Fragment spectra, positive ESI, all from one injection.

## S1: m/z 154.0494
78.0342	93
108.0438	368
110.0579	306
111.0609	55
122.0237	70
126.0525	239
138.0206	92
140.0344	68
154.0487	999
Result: The ion is C7H8NO3+. A better scan would help confirm this. It comes off at 0.6 min.

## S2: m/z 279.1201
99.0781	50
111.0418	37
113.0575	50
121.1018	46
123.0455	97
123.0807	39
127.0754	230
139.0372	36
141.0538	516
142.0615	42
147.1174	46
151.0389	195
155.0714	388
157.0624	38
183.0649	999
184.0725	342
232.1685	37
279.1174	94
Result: Formula: undetermined. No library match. It comes off at 3.0 min.

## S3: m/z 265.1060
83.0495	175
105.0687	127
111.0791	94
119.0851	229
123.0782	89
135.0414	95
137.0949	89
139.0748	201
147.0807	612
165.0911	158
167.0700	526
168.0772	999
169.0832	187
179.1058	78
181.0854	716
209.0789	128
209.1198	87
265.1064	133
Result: Ion C14H17O5+, likely [M+H]+ of C14H16O5; structure open. A better scan would help confirm this. It comes off at 3.2 min.
Assigned peaks: 83.0495 C5H7O+ (loss of C9H10O4); 105.0687 C8H9+ (loss of C6H8O5); 111.0791 C7H11O+ (loss of C7H6O4); 119.0851 C9H11+ (loss of C5H6O5); 137.0949 C9H13O+ (loss of C5H4O4); 139.0748 C8H11O2+ (loss of C6H6O3); 147.0807 C10H11O+ (loss of C4H6O4); 165.0911 C10H13O2+ (loss of C4H4O3); 167.0700 C9H11O3+ (loss of C5H6O2); 168.0772 C9H12O3+•; 179.1058 C11H15O2+ (loss of C3H2O3); 265.1064 C14H17O5+ (precursor)

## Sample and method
Organism: Talaromyces minioluteus
Instrument: impact HD
Study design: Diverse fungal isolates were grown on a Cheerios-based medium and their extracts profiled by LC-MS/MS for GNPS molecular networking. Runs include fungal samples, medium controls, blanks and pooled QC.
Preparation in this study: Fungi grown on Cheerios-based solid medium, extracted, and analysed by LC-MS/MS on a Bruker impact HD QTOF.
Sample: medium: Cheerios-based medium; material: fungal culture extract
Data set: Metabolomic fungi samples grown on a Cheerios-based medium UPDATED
